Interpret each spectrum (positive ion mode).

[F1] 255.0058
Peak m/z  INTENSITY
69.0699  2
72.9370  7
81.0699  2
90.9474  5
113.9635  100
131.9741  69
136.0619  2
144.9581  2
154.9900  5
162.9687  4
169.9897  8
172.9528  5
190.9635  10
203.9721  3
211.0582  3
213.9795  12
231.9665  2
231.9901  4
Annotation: Probably not a sample metabolite as such: iron adduct ion, FeC8H11N2O4+. RT 0.4 min.

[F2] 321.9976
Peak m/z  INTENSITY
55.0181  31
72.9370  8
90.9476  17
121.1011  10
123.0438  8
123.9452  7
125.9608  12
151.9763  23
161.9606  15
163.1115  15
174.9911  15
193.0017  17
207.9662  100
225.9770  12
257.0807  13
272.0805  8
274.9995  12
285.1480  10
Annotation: Probably not a sample metabolite as such: iron adduct ion, FeC9H14O9+. RT 0.4 min.

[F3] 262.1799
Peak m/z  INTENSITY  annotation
81.0698  6  C6H9+
86.0963  15  C5H12N+
95.0854  6  C7H11+
109.1011  4  C8H13+
124.0391  9  C6H6NO2+
138.0547  4  C7H8NO2+
147.1165  3  C11H15+
148.0603  3
178.0949  3
192.1015  3  C11H14NO2+ (loss of C5H10)
206.0894  3
216.0167  3
217.0492  4
217.0849  4
218.0890  4
219.0647  4
245.2260  5
262.1797  100  precursor
Annotation: Tentative composition C16H24NO2+. RT 0.4 min.

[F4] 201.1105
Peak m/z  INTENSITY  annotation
62.0602  34  C2H8NO+
85.0646  6
102.0912  100
114.0660  5  C4H8N3O+ (loss of C2H5N3O)
123.1166  5
131.9740  11
139.0724  36
142.0497  5
149.9846  6
151.0724  9
154.0970  11
155.0967  5
159.9688  5
165.0910  9
177.9792  6
182.0922  13
183.1002  5
201.1092  7  precursor
Annotation: Tentative composition C6H13N6O2+. RT 0.4 min.

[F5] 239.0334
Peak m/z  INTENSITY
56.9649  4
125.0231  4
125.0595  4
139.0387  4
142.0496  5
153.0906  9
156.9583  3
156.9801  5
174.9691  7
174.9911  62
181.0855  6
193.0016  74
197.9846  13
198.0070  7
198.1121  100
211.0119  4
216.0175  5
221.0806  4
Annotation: Likely metal adduct ion. RT 0.4 min.

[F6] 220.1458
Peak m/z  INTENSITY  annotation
57.0700  3  C4H9+
69.0336  3  C4H5O+
74.0599  5  C3H8NO+
80.0260  20  C2H7ClN+
81.0698  3  C6H9+
85.0646  5  C5H9O+
86.0963  2
111.0438  3
120.0573  63  C5H11ClN+
123.1166  6  C9H15+ (loss of C2H8ClNO)
147.0803  3
164.0834  4  C7H15ClNO+ (loss of C4H8)
175.0744  9
193.0020  2
193.0496  2
193.0854  3
203.0685  5
220.1459  100  precursor
Annotation: Ion C11H23ClNO+, likely [M+H]+ of C11H22ClNO; structure open. RT 0.4 min.
Ranked candidates for C11H22ClNO [M+H]+: 0.17 CC1(C)CC(O)CC(C)(C)N1CCCl (in silico); 0.83 none of these

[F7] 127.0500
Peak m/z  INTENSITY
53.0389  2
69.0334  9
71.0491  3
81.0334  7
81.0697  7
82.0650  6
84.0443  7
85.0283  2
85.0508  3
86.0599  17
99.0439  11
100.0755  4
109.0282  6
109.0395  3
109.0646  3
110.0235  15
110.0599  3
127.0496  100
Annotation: Ion C5H7N2O2+, likely [M+H]+ of C5H6N2O2; structure open. RT 0.4 min.

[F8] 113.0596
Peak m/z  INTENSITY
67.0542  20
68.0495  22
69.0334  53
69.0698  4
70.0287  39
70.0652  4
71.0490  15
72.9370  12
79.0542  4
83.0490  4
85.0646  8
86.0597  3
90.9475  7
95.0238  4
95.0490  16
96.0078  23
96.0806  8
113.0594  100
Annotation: The ion is C6H9O2+. RT 0.4 min.

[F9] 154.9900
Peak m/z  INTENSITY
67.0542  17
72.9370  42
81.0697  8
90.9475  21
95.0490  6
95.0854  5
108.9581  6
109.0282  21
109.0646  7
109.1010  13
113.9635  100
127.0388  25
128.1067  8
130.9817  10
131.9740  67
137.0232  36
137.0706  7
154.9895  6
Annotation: Probably not a sample metabolite as such: iron adduct ion, FeC4H7N2O+. RT 0.4 min.

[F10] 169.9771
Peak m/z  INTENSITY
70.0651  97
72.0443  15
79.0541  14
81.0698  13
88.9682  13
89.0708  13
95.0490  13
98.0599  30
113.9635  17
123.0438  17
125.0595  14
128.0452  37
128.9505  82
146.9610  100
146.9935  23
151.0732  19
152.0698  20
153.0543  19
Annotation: Probably not a sample metabolite as such: iron adduct ion, FeC4H6N2O2+. This scan alone may not settle the call. RT 0.4 min.

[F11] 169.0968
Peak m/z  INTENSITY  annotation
67.0542  5  C5H7+
70.0651  38  C4H8N+ (loss of C4H5NO2)
83.0489  7  C5H7O+ (loss of C3H6N2O)
95.0489  11  C6H7O+ (loss of C2H6N2O)
97.0282  5  C5H5O2+ (loss of C3H8N2)
98.0599  13  C5H8NO+ (loss of C3H5NO)
113.9634  24
123.0438  9  C7H7O2+ (loss of CH6N2)
128.0452  7
128.9505  15
131.9739  20
140.0703  15  C7H10NO2+ (loss of CH3N)
141.0545  12
141.1019  5  C7H13N2O+ (loss of CO)
146.9610  18
151.0733  8
151.0863  5  C8H11N2O+ (loss of H2O)
169.0968  100  precursor
Annotation: Ion C8H13N2O2+, likely [M+H]+ of C8H12N2O2; structure open. RT 0.5 min.
Ranked candidates for C8H12N2O2 [M+H]+: 0.20 Cyclo(-Ala-Pro), CC1N=C(O)C2CCCN2C1=O; 0.04 2-ethyl-4,5,6,7-tetrahydro-[1,2]oxazolo[5,4-c]pyridin-3-one, CCn1oc2c(c1=O)CCNC2; 0.03 4-oxo-4-[(2S)-pyrrolidin-2-yl]but-2-enamide, NC(=O)C=CC(=O)C1CCCN1; 0.73 none of these

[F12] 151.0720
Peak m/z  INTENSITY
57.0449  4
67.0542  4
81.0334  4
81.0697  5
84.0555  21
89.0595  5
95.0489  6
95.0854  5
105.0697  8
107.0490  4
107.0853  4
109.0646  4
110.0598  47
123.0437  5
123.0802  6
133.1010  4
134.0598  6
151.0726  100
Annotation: Tentative composition C7H12NaO2+. Another ion of the same compound would help confirm this. RT 0.5 min.

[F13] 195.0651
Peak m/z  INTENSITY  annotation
81.0697  11  C6H9+
83.0125  9  C4H3O2+
97.0282  12  C5H5O2+ (loss of C5H6O2)
100.0390  10
109.0645  12  C7H9O+ (loss of C3H2O3)
111.0802  16  C7H11O+ (loss of C3O3)
115.0387  19  C5H7O3+ (loss of C5H4O)
125.0230  50  C6H5O3+ (loss of C4H6O)
125.0594  34  C7H9O2+ (loss of C3H2O2)
135.0801  9
137.0594  28  C8H9O2+ (loss of C2H2O2)
139.0387  38  C7H7O3+ (loss of C3H4O)
139.0750  26  C8H11O2+ (loss of C2O2)
142.0495  45
153.0906  100
156.1015  11
180.1014  30
181.0854  48
Annotation: Ion C10H11O4+, likely [M+H]+ of C10H10O4; structure open. RT 0.5 min.

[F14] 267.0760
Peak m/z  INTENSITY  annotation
67.0542  6  C5H7+
69.0699  7  C5H9+
81.0697  9  C6H9+
83.0852  5  C6H11+
86.0597  6  C4H8NO+
95.0489  5  C6H7O+
95.0854  9  C7H11+
109.1007  5  C8H13+
120.0441  37  C7H6NO+
120.0806  50  C8H10N+
136.0394  9  C7H6NO2+
136.0616  64
139.0385  5  C7H7O3+
203.0789  43  C9H12N2NaO2+ (loss of CH4OS)
205.0806  67
217.0017  11
245.0484  6
267.0767  100  precursor
Annotation: Tentative composition C10H16N2NaO3S+. Another ion of the same compound would help confirm this. RT 0.5 min.

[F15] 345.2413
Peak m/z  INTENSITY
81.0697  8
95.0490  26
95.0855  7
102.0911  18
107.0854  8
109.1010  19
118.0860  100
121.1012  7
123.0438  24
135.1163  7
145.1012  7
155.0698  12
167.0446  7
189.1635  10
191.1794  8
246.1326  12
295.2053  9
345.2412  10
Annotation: The ion is C22H33O3+. Some main peaks are unassigned, so the spectrum may be mixed. RT 0.5 min.

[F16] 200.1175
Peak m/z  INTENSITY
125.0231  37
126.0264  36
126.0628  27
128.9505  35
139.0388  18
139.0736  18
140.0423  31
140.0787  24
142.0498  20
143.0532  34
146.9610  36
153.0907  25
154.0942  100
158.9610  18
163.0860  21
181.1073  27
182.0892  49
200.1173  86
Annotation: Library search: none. Formula: undetermined. RT 0.5 min.

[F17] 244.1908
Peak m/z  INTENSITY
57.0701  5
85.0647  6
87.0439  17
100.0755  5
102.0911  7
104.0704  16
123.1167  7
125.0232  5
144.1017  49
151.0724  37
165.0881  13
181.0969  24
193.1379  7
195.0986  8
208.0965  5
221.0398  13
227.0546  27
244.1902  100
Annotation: Ion C13H26NO3+, likely [M+H]+ of C13H25NO3; structure open. RT 0.5 min.

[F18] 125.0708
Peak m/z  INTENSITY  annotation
55.0545  4  C4H7+ (loss of C2H2N2O)
67.0542  4  C5H7+ (loss of CH2N2O)
69.0335  3  C4H5O+ (loss of C2H4N2)
70.0651  2  C4H8N+ (loss of C2HNO)
79.0177  8  C5H3O+ (loss of CH6N2)
79.0541  6
81.0698  5
82.0524  15
82.0650  2  C5H8N+ (loss of HNCO)
83.0490  4  C5H7O+ (loss of CH2N2)
84.9596  5
97.0283  8
97.0648  3
97.0758  5  C5H9N2+ (loss of CO)
107.0602  8  C6H7N2+ (loss of H2O)
107.0853  4
108.0805  4
125.0707  100  precursor
Annotation: Ion C6H9N2O+, likely [M+H]+ of C6H8N2O; structure open. RT 0.5 min.

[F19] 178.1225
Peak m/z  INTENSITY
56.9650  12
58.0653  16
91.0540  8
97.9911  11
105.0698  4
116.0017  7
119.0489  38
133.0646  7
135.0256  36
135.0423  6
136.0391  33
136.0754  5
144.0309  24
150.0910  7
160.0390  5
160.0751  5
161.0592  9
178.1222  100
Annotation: The ion is C11H16NO+. This scan alone may not settle the call. RT 0.5 min.

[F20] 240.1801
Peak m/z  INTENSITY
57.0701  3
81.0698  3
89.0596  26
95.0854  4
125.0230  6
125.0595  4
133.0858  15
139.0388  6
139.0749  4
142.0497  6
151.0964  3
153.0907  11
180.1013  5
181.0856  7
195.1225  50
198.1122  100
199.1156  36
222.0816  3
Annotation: Tentative composition C10H26NO5+. This scan alone may not settle the call. Some main peaks are unassigned, so the spectrum may be mixed. RT 0.5 min.

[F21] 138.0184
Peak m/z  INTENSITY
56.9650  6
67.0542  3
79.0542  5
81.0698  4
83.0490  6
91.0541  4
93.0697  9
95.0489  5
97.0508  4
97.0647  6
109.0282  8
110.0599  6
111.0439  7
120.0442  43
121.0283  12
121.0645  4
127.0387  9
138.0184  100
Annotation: Tentative composition C6H4NO3+. Possibly formed in the source. RT 0.5 min.

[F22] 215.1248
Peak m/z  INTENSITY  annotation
57.0701  2
76.0756  6  C3H10NO+
85.0646  2
86.0963  2
97.0508  2
116.1068  12
127.0862  2
139.0724  100
140.0777  2
151.0724  24
153.0880  6
169.0609  4
171.0986  4
172.0965  13
173.1003  3
183.0988  2
197.0924  2
215.1248  40  precursor
Annotation: [M+H]+ of C7H14N6O2; best candidate, uncertain: 2-N,4-N-bis(methoxymethyl)-1,3,5-triazine-2,4,6-triamine, COCNc1nc(N)nc(NCOC)n1. RT 0.5 min.
Ranked candidates for C7H14N6O2 [M+H]+: 0.67 2-N,4-N-bis(methoxymethyl)-1,3,5-triazine-2,4,6-triamine, COCNc1nc(N)nc(NCOC)n1; 0.10 2-N,2-N-bis(methoxymethyl)-1,3,5-triazine-2,4,6-triamine, COCN(COC)c1nc(N)nc(N)n1; 0.23 none of these

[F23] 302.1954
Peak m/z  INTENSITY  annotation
58.0653  2  C3H8N+
62.0602  4  C2H8NO+
81.0697  4  C6H9+
85.0647  3  C5H9O+
102.0912  58  C5H12NO+
116.0701  2
123.1166  17  C9H15+
145.0493  7  C6H9O4+
156.1017  4  C8H14NO2+
162.0759  12  C6H12NO4+
181.0485  3
202.1071  38  C9H16NO4+
203.1101  2
221.0802  3
248.1044  4
261.0413  2
261.0750  8
302.1956  100  precursor
Annotation: [M+H]+ of C15H27NO5; a weak lead is CC1(C)CC(O)CC(C)(C)N1CCOC(=O)CCC(=O)O or something close to it. RT 0.5 min.
Ranked candidates for C15H27NO5 [M+H]+: 0.29 CC1(C)CC(O)CC(C)(C)N1CCOC(=O)CCC(=O)O; 0.03 CC1(C)CC(OC(=O)CCC(=O)O)CC(C)(C)N1CCO; 0.68 none of these

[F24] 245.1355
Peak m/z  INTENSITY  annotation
81.0698  3
125.0232  5
133.1013  3
141.0546  4
144.1017  8
151.0724  100
163.0725  4
165.0881  36  C6H9N6+ (loss of C2H8O3)
166.0856  3
169.0490  5
181.0834  3
183.0651  3
183.0988  5  C6H11N6O+ (loss of C2H6O2)
195.0987  23  C7H11N6O+ (loss of CH6O2)
205.0094  4
213.1090  11  C7H13N6O2+ (loss of CH4O)
227.0544  31
227.1242  5  C8H15N6O2+ (loss of H2O)
Annotation: Tentative composition C8H17N6O3+. This scan alone may not settle the call. RT 0.6 min.
Ranked candidates for C8H16N6O3 [M+H]+: 0.21 COCNc1nc(NCO)nc(NCOC)n1; 0.10 COCN(COC)c1nc(N)nc(NCO)n1; 0.69 none of these

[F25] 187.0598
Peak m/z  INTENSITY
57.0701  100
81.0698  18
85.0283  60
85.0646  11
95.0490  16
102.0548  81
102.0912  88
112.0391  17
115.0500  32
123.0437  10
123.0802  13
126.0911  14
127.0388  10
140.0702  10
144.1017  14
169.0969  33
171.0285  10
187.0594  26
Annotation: The ion is C8H11O5+. This scan alone may not settle the call. RT 0.6 min.

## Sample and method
Sample origin: Alternaria
Acquired on: Q Exactive
Preparation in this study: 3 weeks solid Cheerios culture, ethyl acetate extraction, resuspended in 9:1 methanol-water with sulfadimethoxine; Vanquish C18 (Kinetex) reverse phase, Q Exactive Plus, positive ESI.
Time: 3 weeks
Extract: ethyl acetate
Material: fungal culture extract
Method: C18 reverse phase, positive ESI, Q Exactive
Title: Chemical and Genetic Fungal Diversity
Repository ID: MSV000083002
